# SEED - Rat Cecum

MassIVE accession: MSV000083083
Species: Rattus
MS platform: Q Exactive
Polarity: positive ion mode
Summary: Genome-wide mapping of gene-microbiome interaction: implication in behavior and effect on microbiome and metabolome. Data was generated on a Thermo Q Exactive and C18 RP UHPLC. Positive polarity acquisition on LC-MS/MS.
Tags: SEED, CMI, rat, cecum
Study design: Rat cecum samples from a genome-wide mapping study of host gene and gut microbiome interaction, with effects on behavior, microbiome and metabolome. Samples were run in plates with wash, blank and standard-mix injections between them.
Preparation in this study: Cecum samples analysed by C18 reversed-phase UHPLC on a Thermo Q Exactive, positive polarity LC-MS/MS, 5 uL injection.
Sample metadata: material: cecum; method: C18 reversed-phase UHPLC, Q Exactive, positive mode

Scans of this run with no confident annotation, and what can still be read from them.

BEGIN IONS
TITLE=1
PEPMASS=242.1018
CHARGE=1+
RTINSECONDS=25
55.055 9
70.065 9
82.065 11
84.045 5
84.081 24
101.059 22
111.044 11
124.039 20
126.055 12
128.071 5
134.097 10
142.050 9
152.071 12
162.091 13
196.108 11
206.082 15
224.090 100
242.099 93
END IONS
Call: Losses from the precursor: 2 H2O to 206.082. Low-mass fragments fit 152.071 C8H10NO2+, 142.050 C6H8NO3+, 134.097 C9H12N+, 126.055 C6H8NO2+, 124.039 C6H6NO2+, 111.044 C6H7O2+, 101.059 C5H9O2+, 84.081 C5H10N+, 84.045 C4H6NO+, 82.065 C5H8N+, 70.065 C4H8N+.

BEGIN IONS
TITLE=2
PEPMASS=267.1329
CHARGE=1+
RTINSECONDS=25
55.055 15 C4H7+
70.065 4 C4H8N+
83.049 8 C5H7O+
84.081 25 C5H10N+
96.044 9 C5H6NO+
101.060 27 C5H9O2+
107.060 7 C6H7N2+
123.091 8 C7H11N2+
126.091 3 C7H12NO+
130.086 11 C6H12NO2+
136.061 30
149.071 14 C8H9N2O+
150.054 7 C8H8NO2+
167.082 20 C8H11N2O2+
197.055 10 C8H9N2O4+ loss of C5H10
223.143 8 C12H19N2O2+ loss of CO2
249.123 7 C13H17N2O3+ loss of H2O
267.133 100 C13H19N2O4+ (precursor)
END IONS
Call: Ion formula C13H19N2O4+; adduct and structure open. Another ion of the same compound would help confirm this. Estimated probability 0.94.

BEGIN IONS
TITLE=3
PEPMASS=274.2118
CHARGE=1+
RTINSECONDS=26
70.065 9 C4H8N+
72.081 20 C4H10N+
84.081 15 C5H10N+
98.096 30 C6H12N+
112.076 4 C6H10NO+
114.091 29 C6H12NO+
116.107 100 C6H14NO+
133.133 55 C6H17N2O+
142.086 9 C7H12NO2+
159.027 58
174.102 13
242.113 5
256.202 4 C13H26N3O2+ loss of H2O
274.212 52 C13H28N3O3+ (precursor)
END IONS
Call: Best ion formula, uncertain: C13H28N3O3+. Estimated probability 0.59.

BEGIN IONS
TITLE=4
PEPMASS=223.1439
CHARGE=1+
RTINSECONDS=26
55.055 45 C4H7+
59.049 9 C3H7O+
83.049 20 C5H7O+
84.081 14 C5H10N+
101.059 82 C5H9O2+
112.050 5
123.091 100 C7H11N2+
124.039 15 C6H6NO2+ loss of C6H13N
162.091 5 C10H12NO+ loss of C2H7NO
178.072 4
178.085 16
205.096 5
206.078 8
206.093 12
223.143 97 C12H19N2O2+ (precursor)
END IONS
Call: Ion formula C12H19N2O2+; adduct and structure open. A better scan would help confirm this. Estimated probability 0.93.

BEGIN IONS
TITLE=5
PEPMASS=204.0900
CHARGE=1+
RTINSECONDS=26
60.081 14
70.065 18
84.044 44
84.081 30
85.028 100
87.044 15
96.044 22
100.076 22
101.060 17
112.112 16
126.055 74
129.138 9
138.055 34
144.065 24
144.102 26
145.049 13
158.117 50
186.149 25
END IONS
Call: Low-mass fragments fit 138.055 C7H8NO2+, 112.112 C7H14N+, 100.076 C5H10NO+, 96.044 C5H6NO+, 84.081 C5H10N+, 84.044 C4H6NO+, 70.065 C4H8N+, 60.081 C3H10N+.

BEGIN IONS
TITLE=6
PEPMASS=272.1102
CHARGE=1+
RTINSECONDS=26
68.050 5 C4H6N+
70.065 27 C4H8N+
84.081 23 C5H10N+
100.076 6 C5H10NO+
101.060 4 C5H9O2+
114.066 6
128.071 4 C6H10NO2+
134.061 4 C8H8NO+
136.076 5 C8H10NO+
150.056 5
152.070 27 C8H10NO2+
153.074 6
155.081 5
158.093 5
176.094 5
180.111 4
208.097 4
272.109 100 C10H19NNaO6+ (precursor)
END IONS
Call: Best ion formula, uncertain: C10H19NNaO6+. Another ion of the same compound would help confirm this. Estimated probability 0.53.

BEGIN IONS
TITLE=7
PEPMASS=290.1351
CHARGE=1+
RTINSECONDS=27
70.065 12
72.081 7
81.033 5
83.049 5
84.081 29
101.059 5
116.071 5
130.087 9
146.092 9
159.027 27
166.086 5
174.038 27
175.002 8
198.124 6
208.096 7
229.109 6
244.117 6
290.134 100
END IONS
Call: Low-mass fragments fit 146.092 C5H12N3O2+, 130.087 C6H12NO2+, 116.071 C5H10NO2+, 101.059 C5H9O2+, 84.081 C5H10N+, 83.049 C5H7O+, 81.033 C5H5O+, 72.081 C4H10N+, 70.065 C4H8N+.

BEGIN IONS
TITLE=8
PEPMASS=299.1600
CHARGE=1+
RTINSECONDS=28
55.055 5 C4H7+
70.065 17 C4H8N+
82.065 4 C5H8N+
84.081 31 C5H10N+
86.060 4 C4H8NO+
86.096 13 C5H12N+
98.096 6 C6H12N+
101.059 22 C5H9O2+
109.076 5 C6H9N2+
110.071 5
130.086 5 C6H12NO2+
136.061 31
152.070 14 C8H10NO2+
181.096 5 C9H13N2O2+
196.144 5
199.109 4
255.171 8 C13H23N2O3+ loss of CO2
299.159 100 C14H23N2O5+ (precursor)
END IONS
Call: Best ion formula, uncertain: C14H23N2O5+. Estimated probability 0.62.

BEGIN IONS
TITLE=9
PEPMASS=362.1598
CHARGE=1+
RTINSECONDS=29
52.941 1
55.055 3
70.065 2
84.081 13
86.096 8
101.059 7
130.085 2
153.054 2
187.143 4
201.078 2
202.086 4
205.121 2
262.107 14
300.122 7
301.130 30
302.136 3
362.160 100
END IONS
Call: Tentative formulas, best first: C19H24NO6+, score 0.33. Low-mass fragments fit 153.054 C8H9O3+, 101.059 C5H9O2+, 86.096 C5H12N+, 84.081 C5H10N+, 70.065 C4H8N+, 55.055 C4H7+.

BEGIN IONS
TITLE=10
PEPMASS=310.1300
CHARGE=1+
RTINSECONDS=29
69.034 15 C4H5O+
70.065 100 C4H8N+
84.081 24 C5H10N+
85.028 15 C4H5O2+
97.028 21 C5H5O2+
98.060 14 C5H8NO+
116.070 18 C5H10NO2+
120.080 70 C8H10N+
126.055 27 C6H8NO2+
127.039 18 C6H7O3+
132.081 56 C9H10N+
166.086 43 C9H12NO2+
178.086 21 C10H12NO2+
213.123 100
246.113 15 C14H16NO3+ loss of CH2O2 + H2O
264.123 53 C14H18NO4+ loss of CH2O2
292.117 55 C15H18NO5+ loss of H2O
310.129 86 C15H20NO6+ (precursor)
END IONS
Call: Best ion formula, uncertain: C15H20NO6+. Estimated probability 0.80.

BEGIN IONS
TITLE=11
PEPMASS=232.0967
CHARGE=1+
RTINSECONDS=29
84.081 6 C5H10N+
91.054 10 C7H7+
96.044 53 C5H6NO+
114.066 36
119.049 7 C8H7O+
126.091 5
128.107 4
137.059 100 C8H9O2+ loss of C5H5NO
138.063 5
232.096 29 C13H14NO3+ (precursor)
END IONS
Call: Best ion formula, uncertain: C13H14NO3+. Estimated probability 0.58.
Ranked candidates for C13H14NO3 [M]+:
Oc1ccc[n+](CCc2ccc(O)c(O)c2)c1 (in silico): 0.18
none of these: 0.82

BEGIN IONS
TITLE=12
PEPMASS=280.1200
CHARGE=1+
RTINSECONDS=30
55.055 9 C4H7+
56.050 8 C3H6N+
70.065 20 C4H8N+
81.034 18 C5H5O+
84.081 82 C5H10N+
86.096 9 C5H12N+
91.054 8 C7H7+
101.059 17 C5H9O2+
120.080 32 C8H10N+
132.080 19 C9H10N+
138.091 25 C8H12NO+
156.081 16 C11H10N+
156.102 27 C8H14NO2+
176.070 23 C10H10NO2+
221.019 20
234.112 56 C13H16NO3+ loss of CH2O2
262.106 44 C14H16NO4+ loss of H2O
280.118 100 C14H18NO5+ (precursor)
END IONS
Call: Best ion formula, uncertain: C14H18NO5+. Estimated probability 0.73.

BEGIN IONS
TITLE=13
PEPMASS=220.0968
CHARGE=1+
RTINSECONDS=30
60.045 1 C2H6NO+
70.065 1 C4H8N+
81.033 2 C5H5O+
84.044 1 C4H6NO+
84.081 2 C5H10N+
86.096 2
91.054 1 C7H7+
108.044 4 C6H6NO+
132.101 1
146.081 2
146.096 4 C10H12N+ loss of C2H2O3
149.071 1
174.090 20 C11H12NO+ loss of CH2O2
175.087 1
202.085 24 C12H12NO2+ loss of H2O
202.143 7
203.086 1
220.096 100 C12H14NO3+ (precursor)
END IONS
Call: Best ion formula, uncertain: C12H14NO3+. Estimated probability 0.81.

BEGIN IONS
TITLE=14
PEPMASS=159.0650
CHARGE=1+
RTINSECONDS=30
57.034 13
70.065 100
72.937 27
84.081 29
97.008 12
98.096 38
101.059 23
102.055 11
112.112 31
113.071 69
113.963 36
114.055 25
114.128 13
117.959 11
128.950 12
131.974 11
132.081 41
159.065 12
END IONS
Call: Low-mass fragments fit 114.055 C5H8NO2+, 113.071 C5H9N2O+, 102.055 C4H8NO2+, 101.059 C5H9O2+, 57.034 C3H5O+.

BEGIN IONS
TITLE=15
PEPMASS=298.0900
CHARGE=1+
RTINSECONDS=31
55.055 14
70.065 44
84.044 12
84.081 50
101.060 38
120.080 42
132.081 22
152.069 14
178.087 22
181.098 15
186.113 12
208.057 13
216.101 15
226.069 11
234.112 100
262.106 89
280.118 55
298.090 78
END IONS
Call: Best ion formula, uncertain: C11H17NNaO7+. A better scan would help confirm this.

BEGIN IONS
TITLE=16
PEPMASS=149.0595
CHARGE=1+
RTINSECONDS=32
71.929 10
72.937 8
79.054 48 C6H7+ loss of C3H2O2
84.044 28
89.940 27
91.054 5 C7H7+ loss of C2H2O2
93.070 20 C7H9+ loss of C2O2
102.055 8
103.054 100 C8H7+ loss of CH2O2
107.049 56 C7H7O+ loss of C2H2O
107.950 33
121.028 10 C7H5O2+ loss of C2H4
121.065 14 C8H9O+ loss of CO
125.961 21
130.050 5
130.966 40
131.049 11 C9H7O+ loss of H2O
149.060 30 C9H9O2+ (precursor)
END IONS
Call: C9H9O2+; most likely C9H8O2 as [M+H]+. No structure assigned. Estimated probability 0.87.

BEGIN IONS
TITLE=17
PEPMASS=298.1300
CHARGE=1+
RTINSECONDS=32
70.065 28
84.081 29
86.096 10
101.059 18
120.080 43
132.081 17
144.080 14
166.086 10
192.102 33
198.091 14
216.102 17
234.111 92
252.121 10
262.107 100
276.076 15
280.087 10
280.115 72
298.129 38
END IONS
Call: Low-mass fragments fit 144.080 C10H10N+, 132.081 C9H10N+, 120.080 C8H10N+, 101.059 C5H9O2+, 86.096 C5H12N+, 84.081 C5H10N+, 70.065 C4H8N+.

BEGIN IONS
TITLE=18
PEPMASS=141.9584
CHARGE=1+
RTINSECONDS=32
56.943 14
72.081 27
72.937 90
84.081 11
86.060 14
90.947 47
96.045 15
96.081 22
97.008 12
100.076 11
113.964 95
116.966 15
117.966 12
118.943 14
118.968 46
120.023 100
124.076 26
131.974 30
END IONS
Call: Reads as inorganic or metal-containing ion. Estimated probability 0.80.

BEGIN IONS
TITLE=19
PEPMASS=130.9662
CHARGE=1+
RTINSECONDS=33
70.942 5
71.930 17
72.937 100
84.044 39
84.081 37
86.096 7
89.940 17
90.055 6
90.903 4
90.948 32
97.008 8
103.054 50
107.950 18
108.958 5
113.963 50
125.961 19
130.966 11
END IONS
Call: Reads as iron adduct ion (FeC2H5NO2+). Estimated probability 0.97.

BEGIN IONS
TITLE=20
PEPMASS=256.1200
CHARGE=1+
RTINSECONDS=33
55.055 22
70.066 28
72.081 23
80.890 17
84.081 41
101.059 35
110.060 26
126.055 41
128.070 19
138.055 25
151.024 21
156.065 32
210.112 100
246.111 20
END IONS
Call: Low-mass fragments fit 110.060 C6H8NO+, 84.081 C5H10N+, 72.081 C4H10N+, 70.066 C4H8N+, 55.055 C4H7+.

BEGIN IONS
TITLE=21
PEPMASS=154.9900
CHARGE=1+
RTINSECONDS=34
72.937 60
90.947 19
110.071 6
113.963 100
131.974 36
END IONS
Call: Reads as inorganic or metal-containing ion. Estimated probability 0.80.

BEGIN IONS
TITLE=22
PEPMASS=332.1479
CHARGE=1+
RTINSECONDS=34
55.055 3 C4H7+
84.081 3 C5H10N+
86.097 8 C5H12N+
99.092 3
101.060 4 C5H9O2+
110.072 3
138.054 2 C7H8NO2+
158.981 2
190.230 2
201.079 5 C12H11NO2+•
217.068 3
232.096 19 C13H14NO3+
246.112 3 C14H16NO3+ loss of C4H6O2
271.121 4
301.129 5 C17H19NO4+•
332.148 100 C18H22NO5+ (precursor)
END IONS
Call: Best ion formula, uncertain: C18H22NO5+. A better scan would help confirm this. Estimated probability 0.81.
Ranked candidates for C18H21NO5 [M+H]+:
Undulatine, COc1c2c(cc3c1OCO3)C13CCN(C2)C1CC(OC)C1OC13: 0.24
none of these: 0.76

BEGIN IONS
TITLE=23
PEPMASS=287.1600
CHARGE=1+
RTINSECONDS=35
70.065 7 C4H8N+
72.081 7 C4H10N+
84.081 10 C5H10N+
86.096 7 C5H12N+
98.946 4
114.066 7
116.107 11 C6H14NO+
133.133 7 C6H17N2O+
147.144 5
156.102 5 C8H14NO2+
158.092 27
287.159 100 C13H23N2O5+ (precursor)
END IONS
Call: Best ion formula, uncertain: C13H23N2O5+. A better scan would help confirm this. Estimated probability 0.86.

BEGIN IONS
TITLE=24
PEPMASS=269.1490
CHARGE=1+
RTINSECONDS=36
52.992 3
55.055 7 C4H7+
69.045 11 C3H5N2+
70.065 5 C4H8N+
82.065 9 C5H8N+
84.081 5 C5H10N+
101.060 16 C5H9O2+
101.916 4
110.071 6
169.097 26 C8H13N2O2+
179.154 8 C11H19N2+ loss of C2H2O4
179.171 4
181.133 14 C10H17N2O+ loss of C3H4O3
208.878 5
209.129 8 C11H17N2O2+ loss of C2H4O2
223.070 4
234.123 8
269.150 100 C13H21N2O4+ (precursor)
END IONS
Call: Best ion formula, uncertain: C13H21N2O4+. A better scan would help confirm this. Estimated probability 0.79.
Ranked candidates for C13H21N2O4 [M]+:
O=C(O)CCCCn1cc[n+](CCCCC(=O)O)c1 (in silico): 0.10
none of these: 0.90

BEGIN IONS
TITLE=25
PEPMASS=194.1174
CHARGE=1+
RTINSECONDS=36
58.065 18 C3H8N+
135.044 53 C8H7O2+ loss of C3H9N
135.091 9
194.117 100 C11H16NO2+ (precursor)
END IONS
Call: [M]+ of C11H16NO2; best candidate, uncertain: (4-carboxyphenyl)methyl-trimethylazanium, C[N+](C)(C)Cc1ccc(C(=O)O)cc1. Estimated probability 0.56.
Ranked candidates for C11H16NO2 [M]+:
(4-carboxyphenyl)methyl-trimethylazanium, C[N+](C)(C)Cc1ccc(C(=O)O)cc1: 0.56
(3-carboxyphenyl)methyl-trimethylazanium, C[N+](C)(C)Cc1cccc(C(=O)O)c1: 0.06
none of these: 0.38
